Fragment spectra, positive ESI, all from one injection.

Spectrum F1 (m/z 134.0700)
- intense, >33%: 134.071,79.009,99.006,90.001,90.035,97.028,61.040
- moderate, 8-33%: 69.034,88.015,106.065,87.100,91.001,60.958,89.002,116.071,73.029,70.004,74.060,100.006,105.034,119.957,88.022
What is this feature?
Small ions: 106.065 C7H8N+, 74.060 C3H8NO+, 73.029 C3H5O2+, 69.034 C4H5O+. RT 127 s.

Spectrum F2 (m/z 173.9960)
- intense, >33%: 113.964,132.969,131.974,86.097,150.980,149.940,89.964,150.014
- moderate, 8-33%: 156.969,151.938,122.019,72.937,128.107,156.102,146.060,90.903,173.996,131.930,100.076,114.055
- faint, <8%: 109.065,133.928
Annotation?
Neutral losses: NH3 to 156.969. Candidate ion formulas, none certain: C4H4N3O3S+ (35% of fragment height). Top candidate: [M+H]+ of C4H3N3O3S. Assuming C4H4N3O3S+: peaks explained: 156.969 C4HN2O3S+, 132.969 C2HN2O3S+, 131.974 C3H2NO3S+, 113.964 C3NO2S+, 89.964 CNO2S+. RT 127 s.

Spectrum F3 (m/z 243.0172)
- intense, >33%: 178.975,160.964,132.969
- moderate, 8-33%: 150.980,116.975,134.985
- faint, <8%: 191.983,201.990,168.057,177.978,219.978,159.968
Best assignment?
Likely inorganic or metal-containing ion. RT 129 s.

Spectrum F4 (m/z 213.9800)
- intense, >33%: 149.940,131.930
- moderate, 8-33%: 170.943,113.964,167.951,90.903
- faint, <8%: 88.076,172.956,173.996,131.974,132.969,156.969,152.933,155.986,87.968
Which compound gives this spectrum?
Likely inorganic or metal-containing ion. RT 132 s.

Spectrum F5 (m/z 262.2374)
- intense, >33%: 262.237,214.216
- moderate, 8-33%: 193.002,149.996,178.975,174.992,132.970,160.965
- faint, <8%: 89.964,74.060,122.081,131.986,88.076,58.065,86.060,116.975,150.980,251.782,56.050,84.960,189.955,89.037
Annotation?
Small ions: 122.081 C4H12NO3+, 88.076 C4H10NO+, 74.060 C3H8NO+, 58.065 C3H8N+, 56.050 C3H6N+. RT 132 s.

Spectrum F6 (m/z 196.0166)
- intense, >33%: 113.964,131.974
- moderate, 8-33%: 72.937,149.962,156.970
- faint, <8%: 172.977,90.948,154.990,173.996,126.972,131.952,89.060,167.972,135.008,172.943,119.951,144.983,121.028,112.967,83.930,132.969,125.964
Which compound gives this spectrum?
Likely inorganic or metal-containing ion. RT 132 s.

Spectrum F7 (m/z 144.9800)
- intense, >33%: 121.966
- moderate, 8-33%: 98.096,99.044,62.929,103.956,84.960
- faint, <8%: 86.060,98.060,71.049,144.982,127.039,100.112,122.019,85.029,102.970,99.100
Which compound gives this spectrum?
Unknown. RT 133 s.

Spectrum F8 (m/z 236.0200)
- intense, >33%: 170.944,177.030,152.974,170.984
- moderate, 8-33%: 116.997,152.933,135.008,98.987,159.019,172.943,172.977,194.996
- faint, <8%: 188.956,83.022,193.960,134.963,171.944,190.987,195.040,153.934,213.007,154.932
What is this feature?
Likely inorganic or metal-containing ion. RT 133 s.

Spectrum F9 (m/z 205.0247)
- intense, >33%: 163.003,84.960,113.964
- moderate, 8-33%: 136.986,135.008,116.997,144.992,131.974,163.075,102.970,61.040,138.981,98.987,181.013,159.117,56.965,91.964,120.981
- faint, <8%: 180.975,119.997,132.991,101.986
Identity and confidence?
Likely inorganic or metal-containing ion. RT 134 s.

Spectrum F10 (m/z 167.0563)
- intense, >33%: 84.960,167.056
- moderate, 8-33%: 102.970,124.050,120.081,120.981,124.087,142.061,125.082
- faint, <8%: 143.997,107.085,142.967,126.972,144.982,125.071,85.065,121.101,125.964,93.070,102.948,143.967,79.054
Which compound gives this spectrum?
C6H7N4O2+; most likely C6H6N4O2 as [M+H]+. No structure assigned. Much of the strong signal is not assigned to this ion. RT 135 s.

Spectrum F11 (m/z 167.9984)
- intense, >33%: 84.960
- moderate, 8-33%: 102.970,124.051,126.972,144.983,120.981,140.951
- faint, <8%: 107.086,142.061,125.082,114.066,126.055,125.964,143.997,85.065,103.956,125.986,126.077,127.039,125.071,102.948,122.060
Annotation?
Likely inorganic or metal-containing ion. RT 136 s.

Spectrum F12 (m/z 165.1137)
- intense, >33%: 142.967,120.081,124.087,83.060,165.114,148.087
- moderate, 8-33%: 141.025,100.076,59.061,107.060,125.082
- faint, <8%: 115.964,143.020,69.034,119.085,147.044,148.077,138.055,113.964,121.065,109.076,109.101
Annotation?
Ion formula C8H13N4+; adduct and structure open. RT 137 s.
Fragment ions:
- m/z 59.061 C2H7N2+
- m/z 83.060 C4H7N2+ (C4H6N2 lost)
- m/z 107.060 C6H7N2+ (C2H6N2 lost)
- m/z 109.076 C6H9N2+ (C2H4N2 lost)
- m/z 124.087 C6H10N3+ (C2H3N lost)
- m/z 125.082 C5H9N4+ (C3H4 lost)
- m/z 148.087 C8H10N3+ (NH3 lost)
- m/z 165.114 precursor

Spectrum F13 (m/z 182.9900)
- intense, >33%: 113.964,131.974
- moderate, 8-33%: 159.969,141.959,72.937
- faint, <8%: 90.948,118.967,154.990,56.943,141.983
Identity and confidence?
Likely inorganic or metal-containing ion. RT 139 s.

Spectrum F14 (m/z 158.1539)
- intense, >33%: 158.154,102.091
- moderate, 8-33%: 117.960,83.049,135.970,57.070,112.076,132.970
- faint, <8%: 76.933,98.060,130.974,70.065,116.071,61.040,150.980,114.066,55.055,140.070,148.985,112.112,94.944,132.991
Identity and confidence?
C9H20NO+; most likely C9H19NO as [M+H]+. No structure assigned. RT 139 s.

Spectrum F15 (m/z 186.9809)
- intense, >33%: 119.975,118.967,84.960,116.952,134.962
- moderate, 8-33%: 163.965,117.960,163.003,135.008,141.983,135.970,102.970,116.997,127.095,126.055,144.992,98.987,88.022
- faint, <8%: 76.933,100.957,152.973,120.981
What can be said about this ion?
Likely inorganic or metal-containing ion. RT 139 s.

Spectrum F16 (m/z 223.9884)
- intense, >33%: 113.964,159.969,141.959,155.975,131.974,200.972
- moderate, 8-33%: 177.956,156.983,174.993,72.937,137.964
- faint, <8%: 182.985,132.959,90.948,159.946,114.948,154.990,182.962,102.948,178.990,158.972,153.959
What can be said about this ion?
Likely inorganic or metal-containing ion. RT 140 s.

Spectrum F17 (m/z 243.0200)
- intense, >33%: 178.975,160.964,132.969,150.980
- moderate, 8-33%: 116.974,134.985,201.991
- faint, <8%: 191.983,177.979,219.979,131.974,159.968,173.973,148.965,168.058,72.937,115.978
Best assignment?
Likely inorganic or metal-containing ion. RT 144 s.

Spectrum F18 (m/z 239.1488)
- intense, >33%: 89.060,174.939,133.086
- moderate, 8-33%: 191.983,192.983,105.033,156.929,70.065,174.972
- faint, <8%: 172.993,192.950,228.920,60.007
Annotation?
Tentatively pentaethylene glycol, OCCOCCOCCOCCOCCO (C10H22O6, [M+H]+). RT 144 s.
Possible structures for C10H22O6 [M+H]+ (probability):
- pentaethylene glycol, OCCOCCOCCOCCOCCO, p=0.57
- not listed, p=0.43
Fragment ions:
- m/z 89.060 C4H9O2+
- m/z 105.033 C7H5O+
- m/z 133.086 C6H13O3+

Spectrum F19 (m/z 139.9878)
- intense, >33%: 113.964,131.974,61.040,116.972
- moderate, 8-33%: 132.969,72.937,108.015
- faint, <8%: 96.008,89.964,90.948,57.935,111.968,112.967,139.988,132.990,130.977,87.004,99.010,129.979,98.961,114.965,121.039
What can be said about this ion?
Likely inorganic or metal-containing ion. This scan alone may not settle the call. RT 145 s.

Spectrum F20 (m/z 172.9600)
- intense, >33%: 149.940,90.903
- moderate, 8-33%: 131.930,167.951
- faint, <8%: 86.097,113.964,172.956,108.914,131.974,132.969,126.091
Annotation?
Likely inorganic or metal-containing ion. RT 146 s.

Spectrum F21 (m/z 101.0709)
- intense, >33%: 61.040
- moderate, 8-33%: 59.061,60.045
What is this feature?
Tentative composition C4H9N2O+. RT 147 s.
Fragment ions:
- m/z 59.061 C2H7N2+ (C2H2O lost)
- m/z 60.045 C2H6NO+ (C2H3N lost)

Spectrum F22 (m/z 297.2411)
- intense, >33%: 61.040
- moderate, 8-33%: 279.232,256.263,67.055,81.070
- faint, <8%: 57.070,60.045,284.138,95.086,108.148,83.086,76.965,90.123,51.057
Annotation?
Neutral losses: H2O to 279.232. Small ions: 95.086 C7H11+, 83.086 C6H11+, 81.070 C6H9+, 67.055 C5H7+, 60.045 C2H6NO+, 57.070 C4H9+. RT 149 s.

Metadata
MS platform: Q Exactive
Method: C18 RP-UHPLC positive mode, Q Exactive
Run type: blank
Data set: SEED Grants - - Urine
Repository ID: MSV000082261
